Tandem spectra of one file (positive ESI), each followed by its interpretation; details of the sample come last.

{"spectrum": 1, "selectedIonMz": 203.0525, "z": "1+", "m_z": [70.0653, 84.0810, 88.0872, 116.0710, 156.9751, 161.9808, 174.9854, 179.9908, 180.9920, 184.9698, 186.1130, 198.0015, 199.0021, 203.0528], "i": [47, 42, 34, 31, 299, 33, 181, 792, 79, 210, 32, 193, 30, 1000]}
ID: Tentative composition C6H12NaO6+. A better scan would help confirm this. Some main peaks are unassigned, so the spectrum may be mixed. RT = 0.2 min

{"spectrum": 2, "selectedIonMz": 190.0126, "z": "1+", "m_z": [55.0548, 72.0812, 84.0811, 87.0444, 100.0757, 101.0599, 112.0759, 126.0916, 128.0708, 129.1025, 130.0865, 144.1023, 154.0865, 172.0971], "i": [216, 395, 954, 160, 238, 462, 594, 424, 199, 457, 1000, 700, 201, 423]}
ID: No confident match or formula. RT = 0.3 min

{"spectrum": 3, "selectedIonMz": 247.1287, "z": "1+", "m_z": [72.0812, 84.0811, 86.0966, 100.0757, 101.0600, 112.0759, 130.0505, 130.0865, 148.0607, 182.1177, 200.1283, 228.1223, 230.1392, 247.1305], "i": [530, 159, 1000, 82, 82, 78, 84, 174, 136, 72, 264, 120, 63, 349], "label": ["C4H10N+", "C5H10N+", "C5H12N+", "C5H10NO+", "C5H9O2+", "C6H10NO+", "C5H8NO3+", "C6H12NO2+", "C5H10NO4+", "", "", "", "", "precursor"]}
ID: [M+H]+ of C10H18N2O5; a weak lead is aspartylleucine, CC(C)CC(NC(=O)C(N)CC(=O)O)C(=O)O or something close to it. Likely class: Carboxylic acids and derivatives. RT = 0.4 min

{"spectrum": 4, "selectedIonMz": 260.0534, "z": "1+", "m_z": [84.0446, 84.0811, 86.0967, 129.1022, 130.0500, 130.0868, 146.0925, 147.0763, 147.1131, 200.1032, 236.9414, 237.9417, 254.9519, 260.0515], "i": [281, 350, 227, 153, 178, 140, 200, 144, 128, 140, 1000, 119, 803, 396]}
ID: Tentative composition C8H15KNO6+. Another ion of the same compound would help confirm this. RT = 0.3 min

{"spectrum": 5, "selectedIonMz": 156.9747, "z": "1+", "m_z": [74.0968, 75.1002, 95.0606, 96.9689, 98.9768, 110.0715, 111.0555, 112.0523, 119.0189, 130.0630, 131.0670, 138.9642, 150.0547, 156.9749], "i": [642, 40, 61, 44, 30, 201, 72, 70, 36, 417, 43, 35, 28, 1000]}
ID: Tentative composition C3H2NaO6+. May be an in-source fragment. RT = 0.2 min

{"spectrum": 6, "selectedIonMz": 266.0540, "z": "1+", "m_z": [84.0810, 98.9755, 101.0601, 104.1071, 122.0715, 123.0748, 134.0325, 144.0480, 150.0065, 150.0552, 174.0770, 219.8874, 248.1139, 266.0547], "i": [126, 156, 130, 192, 1000, 140, 166, 231, 500, 214, 94, 67, 106, 521], "label": ["C5H10N+", "", "C5H9O2+", "", "C6H8N3+", "", "", "", "C4H5KN3O+", "C8H8NO2+", "C7H12NO4+", "", "", "precursor"]}
ID: [M+K]+ of C9H13N3O4; best candidate, uncertain: Deoxycytidine, N=c1ccn(C2CC(O)C(CO)O2)c(O)n1. RT = 0.3 min.
Candidates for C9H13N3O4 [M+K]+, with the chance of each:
0.56 Deoxycytidine, N=c1ccn(C2CC(O)C(CO)O2)c(O)n1
0.44 something else

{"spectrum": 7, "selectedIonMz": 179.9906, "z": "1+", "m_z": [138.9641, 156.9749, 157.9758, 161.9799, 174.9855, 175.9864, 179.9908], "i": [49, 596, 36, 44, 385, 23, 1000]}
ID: Reads as inorganic or metal-containing ion. RT = 0.2 min

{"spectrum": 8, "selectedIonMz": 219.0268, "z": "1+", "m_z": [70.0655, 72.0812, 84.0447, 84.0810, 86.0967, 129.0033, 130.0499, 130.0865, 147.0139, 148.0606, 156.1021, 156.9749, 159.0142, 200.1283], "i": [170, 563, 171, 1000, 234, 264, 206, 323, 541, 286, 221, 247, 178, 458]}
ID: By mass alone: 130.0499 C5H8NO3+, 84.0447 C4H6NO+, 70.0655 C4H8N+. Possible markers: 84.0447 (glutamate or glutamine fragment), 70.0655 (proline immonium). RT = 0.3 min

{"spectrum": 9, "selectedIonMz": 170.0813, "z": "1+", "m_z": [108.0445, 124.0759, 126.0552, 134.0602, 146.9935, 152.0709, 153.0753, 170.0813], "i": [112, 35, 98, 232, 34, 1000, 40, 546], "label": ["C6H6NO+", "", "C6H8NO2+", "C8H8NO+", "", "C8H10NO2+", "", "precursor"]}
ID: Likely pyridoxine, Cc1ncc(CO)c(CO)c1O (C8H11NO3, [M+H]+). Likely class: Pyridines and derivatives. RT = 0.3 min.
Candidates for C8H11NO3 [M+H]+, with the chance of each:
0.80 pyridoxine, Cc1ncc(CO)c(CO)c1O
0.20 something else

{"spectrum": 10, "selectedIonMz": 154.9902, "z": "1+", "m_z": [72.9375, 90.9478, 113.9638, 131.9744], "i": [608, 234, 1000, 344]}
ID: Reads as inorganic or metal-containing ion. RT = 0.1 min

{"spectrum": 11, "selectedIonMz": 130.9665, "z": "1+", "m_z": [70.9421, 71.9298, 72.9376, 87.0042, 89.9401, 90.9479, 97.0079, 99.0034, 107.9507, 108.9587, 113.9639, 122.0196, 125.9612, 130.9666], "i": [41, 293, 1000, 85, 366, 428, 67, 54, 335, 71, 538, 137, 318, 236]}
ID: Reads as inorganic or metal-containing ion. RT = 0.1 min

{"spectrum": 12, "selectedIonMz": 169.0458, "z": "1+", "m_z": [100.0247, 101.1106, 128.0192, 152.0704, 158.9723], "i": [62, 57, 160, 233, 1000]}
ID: Likely magnesium adduct ion: MgC5H9N2O3+. A better scan would help confirm this. RT = 0.2 min

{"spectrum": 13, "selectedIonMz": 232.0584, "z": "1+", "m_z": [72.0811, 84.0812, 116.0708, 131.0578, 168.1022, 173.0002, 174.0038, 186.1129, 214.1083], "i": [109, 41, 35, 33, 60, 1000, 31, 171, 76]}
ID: Tentative composition C7H15KNO5+. Another ion of the same compound would help confirm this. Some main peaks are unassigned, so the spectrum may be mixed. RT = 0.3 min

{"spectrum": 14, "selectedIonMz": 260.1244, "z": "1+", "m_z": [84.0450, 84.0810, 86.0965, 87.0442, 129.1022, 130.0505, 130.0867, 146.0926, 147.0768, 200.1037, 236.9412, 242.1142, 254.9520, 260.1254], "i": [55, 196, 78, 67, 74, 59, 69, 245, 61, 113, 177, 96, 152, 1000], "label": ["C4H6NO+", "C5H10N+", "C5H12N+", "C4H7O2+", "C6H13N2O+", "C5H8NO3+", "C6H12NO2+", "C5H12N3O2+", "C5H11N2O3+", "C8H14N3O3+", "", "C10H16N3O4+", "", "precursor"]}
ID: C10H18N3O5+; most likely C10H17N3O5 as [M+H]+. No structure assigned. RT = 0.3 min

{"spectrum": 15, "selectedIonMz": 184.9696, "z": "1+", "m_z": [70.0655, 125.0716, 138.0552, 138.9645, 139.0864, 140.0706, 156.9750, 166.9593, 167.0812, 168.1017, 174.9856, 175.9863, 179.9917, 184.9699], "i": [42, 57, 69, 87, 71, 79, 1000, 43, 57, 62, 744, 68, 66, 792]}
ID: Reads as inorganic or metal-containing ion. A better scan would help confirm this. RT = 0.3 min

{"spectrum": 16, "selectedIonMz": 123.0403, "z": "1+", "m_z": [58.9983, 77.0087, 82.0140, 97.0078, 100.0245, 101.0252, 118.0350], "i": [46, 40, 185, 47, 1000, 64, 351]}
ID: Likely magnesium adduct ion: MgC4H7N2O+. RT = 0.2 min

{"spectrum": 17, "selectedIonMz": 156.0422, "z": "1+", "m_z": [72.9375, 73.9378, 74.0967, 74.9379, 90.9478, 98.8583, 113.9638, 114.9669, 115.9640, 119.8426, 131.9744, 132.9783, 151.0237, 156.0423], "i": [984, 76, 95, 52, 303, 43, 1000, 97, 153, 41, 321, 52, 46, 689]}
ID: Reads as inorganic or metal-containing ion. A better scan would help confirm this. RT = 0.1 min

{"spectrum": 18, "selectedIonMz": 316.1003, "z": "1+", "m_z": [70.0656, 84.0810, 148.0369, 154.9422, 172.9529, 196.9526, 208.0580, 214.9629, 226.0693, 236.9418, 244.0791, 254.9512, 298.0907, 316.1013], "i": [76, 71, 46, 42, 73, 85, 51, 206, 213, 65, 165, 60, 74, 1000], "label": ["C4H8N+", "C5H10N+", "C6H7NNaO2+", "", "", "", "C8H11NNaO4+", "", "C8H13NNaO5+", "", "C8H15NNaO6+", "", "C11H17NNaO7+", "precursor"]}
ID: [M+Na]+ of C11H19NO8; best candidate, uncertain: N-Acetylmuramic Acid, CC(=O)NC1C(O)OC(CO)C(O)C1OC(C)C(=O)O. Likely class: Organooxygen compounds. RT = 0.4 min.
Candidates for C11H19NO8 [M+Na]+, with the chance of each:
0.76 N-Acetylmuramic Acid, CC(=O)NC1C(O)OC(CO)C(O)C1OC(C)C(=O)O
0.04 CC(=O)NC1C(O)OC(CO)C(O)C1OCCC(=O)O
0.03 CC(=O)NC(C=O)C(OCCC(=O)O)C(O)C(O)CO
0.17 something else

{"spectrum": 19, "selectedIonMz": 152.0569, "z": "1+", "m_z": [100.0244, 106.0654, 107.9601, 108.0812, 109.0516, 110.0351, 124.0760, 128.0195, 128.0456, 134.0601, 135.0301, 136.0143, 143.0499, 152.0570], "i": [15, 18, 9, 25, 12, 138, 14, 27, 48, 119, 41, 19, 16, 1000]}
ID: Ion formula C5H6N5O+; adduct and structure open. RT = 0.3 min

{"spectrum": 20, "selectedIonMz": 303.1554, "z": "1+", "m_z": [70.0655, 72.0811, 77.0244, 90.9484, 100.0758, 109.8836, 123.0917, 182.9022, 200.9829, 213.1235, 218.9941, 239.2665, 292.8987, 303.1556], "i": [84, 34, 26, 28, 27, 28, 119, 41, 130, 526, 37, 30, 28, 1000], "label": ["C4H8N+", "C4H10N+", "C2H5O3+", "", "C5H10NO+", "", "C7H11N2+", "", "", "C10H17N2O3+", "", "", "", "precursor"]}
ID: Ion formula C13H23N2O6+; adduct and structure open. A better scan would help confirm this. RT = 0.3 min

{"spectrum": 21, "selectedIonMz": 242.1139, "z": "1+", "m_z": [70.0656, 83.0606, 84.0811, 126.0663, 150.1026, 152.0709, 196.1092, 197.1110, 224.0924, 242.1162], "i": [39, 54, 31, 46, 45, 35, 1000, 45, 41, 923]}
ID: Neutral losses: CH2O2 to 196.1092. By mass alone: 83.0606 C4H7N2+. RT = 0.4 min

{"spectrum": 22, "selectedIonMz": 222.0199, "z": "1+", "m_z": [70.0658, 72.0812, 74.0604, 84.0809, 86.0967, 130.0033, 162.9466, 168.1021, 186.1126, 198.9847, 204.0869, 204.1227, 216.9954, 222.0201], "i": [54, 527, 74, 106, 143, 58, 196, 61, 186, 167, 67, 105, 55, 1000], "label": ["C4H8N+", "C4H10N+", "C3H8NO+", "C5H10N+", "C5H12N+", "", "C2H4KO4S+", "", "", "", "", "", "", "precursor"]}
ID: Tentative composition C5H13KNO4S+. The call may need more than this one scan. RT = 0.3 min.
Candidates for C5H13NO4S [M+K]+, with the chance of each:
0.41 choline sulfate, C[N+](C)(C)CCOS(=O)(=O)[O-]
0.59 something else

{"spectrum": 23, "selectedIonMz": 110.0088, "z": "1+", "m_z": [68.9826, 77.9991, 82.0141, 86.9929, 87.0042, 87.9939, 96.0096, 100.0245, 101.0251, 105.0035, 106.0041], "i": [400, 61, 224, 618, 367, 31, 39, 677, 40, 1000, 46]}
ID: Likely magnesium adduct ion: MgC3H4NO2+. RT = 0.2 min

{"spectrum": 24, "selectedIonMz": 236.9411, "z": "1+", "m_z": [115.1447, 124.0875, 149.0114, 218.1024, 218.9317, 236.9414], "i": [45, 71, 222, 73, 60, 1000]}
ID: Reads as inorganic or metal-containing ion. A better scan would help confirm this. RT = 0.3 min

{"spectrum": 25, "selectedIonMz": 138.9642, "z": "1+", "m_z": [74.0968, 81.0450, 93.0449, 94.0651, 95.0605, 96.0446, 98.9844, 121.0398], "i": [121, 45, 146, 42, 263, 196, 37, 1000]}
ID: No annotation. RT = 0.3 min

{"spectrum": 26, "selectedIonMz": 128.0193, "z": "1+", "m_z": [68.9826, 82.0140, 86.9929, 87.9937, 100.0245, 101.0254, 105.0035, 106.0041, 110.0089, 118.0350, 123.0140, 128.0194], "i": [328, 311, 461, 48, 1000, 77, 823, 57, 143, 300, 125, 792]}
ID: Likely magnesium adduct ion: MgC3H6NO3+. RT = 0.2 min

{"spectrum": 27, "selectedIonMz": 194.1177, "z": "1+", "m_z": [58.0657, 84.9599, 107.0491, 135.0443, 136.0479, 194.1178], "i": [183, 38, 30, 640, 29, 1000], "label": ["C3H8N+", "", "C7H7O+", "C8H7O2+", "", "precursor"]}
ID: [M]+ of C11H16NO2; best candidate, uncertain: (4-carboxyphenyl)methyl-trimethylazanium, C[N+](C)(C)Cc1ccc(C(=O)O)cc1. RT = 0.0 min.
Candidates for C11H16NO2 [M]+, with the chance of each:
0.58 (4-carboxyphenyl)methyl-trimethylazanium, C[N+](C)(C)Cc1ccc(C(=O)O)cc1
0.06 (3-carboxyphenyl)methyl-trimethylazanium, C[N+](C)(C)Cc1cccc(C(=O)O)c1
0.36 something else

{"spectrum": 28, "selectedIonMz": 198.0011, "z": "1+", "m_z": [84.9600, 156.9749, 161.9804, 174.9853, 179.9908, 180.9757, 180.9920, 198.0014], "i": [111, 271, 59, 181, 1000, 31, 82, 412], "label": ["", "C3H2NaO6+", "", "", "C5H3NNaO5+", "", "", "precursor"]}
ID: C5H5NNaO6+; most likely C5H5NO6 as [M+Na]+. No structure assigned. RT = 0.2 min.
Candidates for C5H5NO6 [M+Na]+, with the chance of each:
0.11 N=C(C(=O)O)C(C(=O)O)C(=O)O (in silico)
0.04 O=C1NC(=O)C(O)(O)C(O)=C1O (in silico)
0.85 something else

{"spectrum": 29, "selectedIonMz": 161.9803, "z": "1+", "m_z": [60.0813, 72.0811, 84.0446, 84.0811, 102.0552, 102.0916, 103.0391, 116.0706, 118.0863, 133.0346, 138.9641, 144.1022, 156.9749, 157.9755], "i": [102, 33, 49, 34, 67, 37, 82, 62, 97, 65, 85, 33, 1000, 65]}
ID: Not annotated. RT = 0.3 min

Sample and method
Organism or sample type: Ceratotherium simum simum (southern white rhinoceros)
Mass spectrometer: Q Exactive
Preparation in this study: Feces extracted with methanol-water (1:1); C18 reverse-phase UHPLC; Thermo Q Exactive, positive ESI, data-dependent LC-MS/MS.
Health: healthy
Latitude and longitude as deposited: 32.88 N, 117.23 W
Extract: methanol-water (1:1)
Material: feces
Method: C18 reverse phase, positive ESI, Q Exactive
Sex: female
Setting: zoo
Study: SD Zoo - Rhino fecal samples 2019
Repository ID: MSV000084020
